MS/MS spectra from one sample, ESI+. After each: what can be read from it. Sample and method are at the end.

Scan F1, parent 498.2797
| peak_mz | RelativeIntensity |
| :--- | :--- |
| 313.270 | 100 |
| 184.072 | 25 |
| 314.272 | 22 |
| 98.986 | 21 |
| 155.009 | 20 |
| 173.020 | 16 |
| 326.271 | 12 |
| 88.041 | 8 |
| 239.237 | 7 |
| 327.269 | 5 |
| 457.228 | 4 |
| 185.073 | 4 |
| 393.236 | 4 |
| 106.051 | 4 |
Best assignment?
Probably LPS 16:0, C22H44NO9P, as [M+H]+. Elutes at 6.5 min.
Annotated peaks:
- m/z 326.271 C19H36NO3+ loss of C3H9O6P
- m/z 313.270 C19H37O3+ loss of C3H8NO6P
- m/z 239.237 C16H31O+
- m/z 184.072 C5H15NO4P+
- m/z 173.020 C3H10O6P+
- m/z 155.009 C3H8O5P+

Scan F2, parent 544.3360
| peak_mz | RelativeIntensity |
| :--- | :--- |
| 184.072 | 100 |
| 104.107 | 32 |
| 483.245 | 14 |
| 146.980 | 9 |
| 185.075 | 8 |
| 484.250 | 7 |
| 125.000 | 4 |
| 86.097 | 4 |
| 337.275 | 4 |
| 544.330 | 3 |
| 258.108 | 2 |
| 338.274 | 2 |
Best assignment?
Probably LPC 20:4, C28H50NO7P, as [M+H]+. Elutes at 6.5 min.
Annotated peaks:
- m/z 337.275 C21H37O3+
- m/z 184.072 C5H15NO4P+
- m/z 125.000 C2H6O4P+
- m/z 104.107 C5H14NO+
- m/z 86.097 C5H12N+

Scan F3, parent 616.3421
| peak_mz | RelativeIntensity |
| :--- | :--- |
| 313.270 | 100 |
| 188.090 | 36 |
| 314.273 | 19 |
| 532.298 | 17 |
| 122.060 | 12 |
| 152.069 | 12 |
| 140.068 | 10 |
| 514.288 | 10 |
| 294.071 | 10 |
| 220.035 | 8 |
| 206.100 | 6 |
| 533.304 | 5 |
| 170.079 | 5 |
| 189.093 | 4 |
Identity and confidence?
Likely formula C27H54NO12P ([M+H]+, ion C27H55NO12P+). Likely class: Glycerophospholipids. A better scan would help confirm this. Elutes at 6.4 min.
Annotated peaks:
- m/z 532.298 C26H47NO8P+ loss of CH8O4
- m/z 313.270 C19H37O3+
- m/z 294.071 C10H17NO7P+
- m/z 220.035 C7H11NO5P+
- m/z 188.090 C8H14NO4+
- m/z 170.079 C8H12NO3+
- m/z 152.069 C8H10NO2+
- m/z 122.060 C7H8NO+
Ranked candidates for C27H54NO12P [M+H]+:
- CCCCCCCCCCCCCCCC(=O)OCC(O)COP(=O)(O)OCCNCC1(O)OCC(O)C(O)C1O (18%)
- CCCCCCCCCCCCCCCC(=O)OC(CO)COP(=O)(O)OCCNCC1(O)OCC(O)C(O)C1O (8%)
- other (74%)

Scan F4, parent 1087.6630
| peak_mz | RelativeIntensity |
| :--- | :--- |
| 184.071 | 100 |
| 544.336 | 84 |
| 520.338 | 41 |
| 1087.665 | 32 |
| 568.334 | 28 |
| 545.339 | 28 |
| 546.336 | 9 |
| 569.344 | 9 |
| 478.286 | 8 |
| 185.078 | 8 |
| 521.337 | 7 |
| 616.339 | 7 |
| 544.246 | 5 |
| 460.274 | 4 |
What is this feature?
Tentative composition C56H101N2O14P2+. A better scan would help confirm this. Some main peaks are unassigned, so the spectrum may be mixed. Elutes at 6.4 min.

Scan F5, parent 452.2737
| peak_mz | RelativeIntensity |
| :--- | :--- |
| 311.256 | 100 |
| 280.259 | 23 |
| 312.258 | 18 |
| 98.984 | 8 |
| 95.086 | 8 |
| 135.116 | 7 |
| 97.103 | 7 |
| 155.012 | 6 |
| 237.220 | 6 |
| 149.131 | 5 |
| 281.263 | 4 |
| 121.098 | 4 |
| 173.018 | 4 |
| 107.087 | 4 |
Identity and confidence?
Tentative composition C21H43NO7P+. A better scan would help confirm this. Elutes at 6.2 min.
Annotated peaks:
- m/z 311.256 C19H35O3+ loss of C2H8NO4P
- m/z 237.220 C16H29O+
- m/z 149.131 C11H17+
- m/z 135.116 C10H15+
- m/z 98.984 H4O4P+
- m/z 97.103 C7H13+
- m/z 95.086 C7H11+

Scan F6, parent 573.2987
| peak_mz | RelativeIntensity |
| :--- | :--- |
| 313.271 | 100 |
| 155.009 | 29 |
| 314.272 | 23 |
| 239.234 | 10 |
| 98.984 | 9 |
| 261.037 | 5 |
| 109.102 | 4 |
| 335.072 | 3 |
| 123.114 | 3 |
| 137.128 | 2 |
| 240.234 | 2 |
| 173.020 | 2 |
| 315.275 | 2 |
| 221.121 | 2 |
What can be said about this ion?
Probably LPI 16:0, C25H49O12P, as [M+H]+. Elutes at 6.3 min.
Annotated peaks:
- m/z 313.271 C19H37O3+
- m/z 155.009 C3H8O5P+
- m/z 109.102 C8H13+
- m/z 98.984 H4O4P+

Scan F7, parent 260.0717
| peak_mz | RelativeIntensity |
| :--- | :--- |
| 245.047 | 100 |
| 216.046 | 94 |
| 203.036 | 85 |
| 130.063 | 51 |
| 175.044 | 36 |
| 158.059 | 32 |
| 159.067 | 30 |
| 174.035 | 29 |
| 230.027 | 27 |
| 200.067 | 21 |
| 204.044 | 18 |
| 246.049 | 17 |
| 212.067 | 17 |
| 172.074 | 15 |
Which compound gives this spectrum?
Likely formula C14H13NO2S ([M+H]+, ion C14H14NO2S+). Elutes at 6.2 min.
Annotated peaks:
- m/z 230.027 C12H8NO2S+ loss of C2H6
- m/z 216.046 C12H10NOS+ loss of C2H4O
- m/z 172.074 C11H10NO+ loss of C3H4OS
- m/z 158.059 C10H8NO+ loss of C4H6OS

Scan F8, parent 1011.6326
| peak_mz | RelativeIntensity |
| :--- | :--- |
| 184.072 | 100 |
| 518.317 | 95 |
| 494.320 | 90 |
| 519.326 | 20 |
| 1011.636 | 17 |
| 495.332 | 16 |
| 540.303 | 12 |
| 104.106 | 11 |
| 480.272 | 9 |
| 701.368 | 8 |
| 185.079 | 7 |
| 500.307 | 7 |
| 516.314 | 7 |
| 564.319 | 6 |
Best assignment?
A weak lead: LPC 17:2, C25H48NO7P, [2M+H]+. This ion alone may not settle the call. Elutes at 6.2 min.
Annotated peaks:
- m/z 1011.636 precursor
- m/z 185.079 C9H13O4+
- m/z 184.072 C5H15NO4P+
- m/z 104.106 C5H14NO+

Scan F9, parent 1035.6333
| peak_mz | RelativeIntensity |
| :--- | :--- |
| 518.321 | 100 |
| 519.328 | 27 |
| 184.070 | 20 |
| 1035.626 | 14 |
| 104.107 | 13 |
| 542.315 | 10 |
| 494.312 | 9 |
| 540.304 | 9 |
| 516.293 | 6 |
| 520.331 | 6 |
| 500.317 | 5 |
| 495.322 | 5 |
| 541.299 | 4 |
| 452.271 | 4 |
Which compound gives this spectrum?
Tentative composition C52H97N2O14P2+. Likely class: Glycerophospholipids. Elutes at 6.2 min.
Annotated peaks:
- m/z 104.107 C5H14NO+

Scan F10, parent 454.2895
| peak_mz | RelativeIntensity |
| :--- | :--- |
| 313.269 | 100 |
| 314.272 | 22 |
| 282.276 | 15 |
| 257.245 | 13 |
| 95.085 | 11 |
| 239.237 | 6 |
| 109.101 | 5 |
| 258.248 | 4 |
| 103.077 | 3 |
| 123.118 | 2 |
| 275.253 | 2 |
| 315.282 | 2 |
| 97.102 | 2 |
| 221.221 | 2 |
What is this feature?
Probably LPE 16:0, C21H44NO7P, as [M+H]+. Elutes at 6.5 min.

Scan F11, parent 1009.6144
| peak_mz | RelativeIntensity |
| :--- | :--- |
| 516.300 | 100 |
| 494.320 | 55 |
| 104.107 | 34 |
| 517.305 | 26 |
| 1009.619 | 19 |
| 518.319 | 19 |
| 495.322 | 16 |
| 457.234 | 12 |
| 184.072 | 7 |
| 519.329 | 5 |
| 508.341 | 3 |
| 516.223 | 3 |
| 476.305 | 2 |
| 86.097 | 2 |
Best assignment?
Tentative composition C48H96N2NaO14P2+. Elutes at 6.3 min.
Annotated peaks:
- m/z 1009.619 precursor
- m/z 104.107 C5H14NO+

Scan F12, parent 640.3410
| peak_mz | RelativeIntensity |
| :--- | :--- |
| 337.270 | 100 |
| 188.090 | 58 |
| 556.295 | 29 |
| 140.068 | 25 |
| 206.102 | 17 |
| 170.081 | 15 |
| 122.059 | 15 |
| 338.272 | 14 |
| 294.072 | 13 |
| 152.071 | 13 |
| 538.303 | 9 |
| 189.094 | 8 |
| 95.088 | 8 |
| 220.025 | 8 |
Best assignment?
Tentative composition C29H55NO12P+. A better scan would help confirm this. Elutes at 6.2 min.
Annotated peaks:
- m/z 337.270 C21H37O3+
- m/z 294.072 C10H17NO7P+
- m/z 220.025 C10H6NO5+
- m/z 206.102 C8H16NO5+
- m/z 188.090 C8H14NO4+
- m/z 170.081 C8H12NO3+
- m/z 152.071 C8H10NO2+
- m/z 122.059 C7H8NO+
Ranked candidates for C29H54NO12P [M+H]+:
- CCCCCC=CCC=CCCCCCCCC(=O)OCC(O)COP(=O)(O)OCCNCC1(O)OCC(O)C(O)C1O (10%)
- Hexosyl LPE 18:2, CCCCCC=CCC=CCCCCCCCC(=O)OC(CO)COP(=O)(O)OCCNC1OC(CO)C(O)C(O)C1O (9%)
- CCCCCC=CCC=CCCCCCCCC(=O)OC(CO)COP(=O)(O)OCCNCC1(O)OCC(O)C(O)C1O (3%)
- other (78%)

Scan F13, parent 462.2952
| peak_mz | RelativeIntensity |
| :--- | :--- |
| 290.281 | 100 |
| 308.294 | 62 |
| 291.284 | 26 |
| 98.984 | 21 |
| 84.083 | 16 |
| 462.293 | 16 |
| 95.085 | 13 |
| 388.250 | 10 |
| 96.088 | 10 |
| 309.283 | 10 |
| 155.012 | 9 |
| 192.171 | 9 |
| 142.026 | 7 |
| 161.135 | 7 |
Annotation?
Tentative composition C23H45NO6P+. A better scan would help confirm this. Elutes at 6.5 min.

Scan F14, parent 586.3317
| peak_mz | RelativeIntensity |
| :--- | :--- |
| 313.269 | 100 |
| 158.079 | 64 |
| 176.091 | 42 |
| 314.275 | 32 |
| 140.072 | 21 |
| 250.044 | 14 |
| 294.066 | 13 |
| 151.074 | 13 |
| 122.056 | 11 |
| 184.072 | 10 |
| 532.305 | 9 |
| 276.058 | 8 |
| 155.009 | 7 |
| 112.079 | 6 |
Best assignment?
Tentative composition C26H53NO11P+. A better scan would help confirm this. Some main peaks are unassigned, so the spectrum may be mixed. Elutes at 6.5 min.

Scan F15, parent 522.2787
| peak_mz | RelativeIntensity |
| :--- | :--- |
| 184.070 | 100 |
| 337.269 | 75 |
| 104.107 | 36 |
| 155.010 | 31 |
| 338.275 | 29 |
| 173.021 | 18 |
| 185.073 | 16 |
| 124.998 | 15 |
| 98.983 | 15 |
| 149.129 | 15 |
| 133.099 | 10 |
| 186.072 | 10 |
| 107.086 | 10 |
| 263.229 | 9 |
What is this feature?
Tentative composition C24H45NO9P+. A better scan would help confirm this. Elutes at 6.3 min.

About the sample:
Organism or sample type: Mus musculus
MS platform: maXis
Sample: material: jejunum; method: C18 reverse phase, ESI positive, maXis Impact HD; background: antibiotic treated (ampicillin, vancomycin, neomycin, metronidazole); health: healthy; treatment: gavage of phenylalanocholic, leucocholic and tyrosocholic acid mix; extract: methanol-water (7:3)
Dataset: Antibiotic Mice All Tissue
Tags: Antibiotics, Bile Acids, Mice tissue
Repository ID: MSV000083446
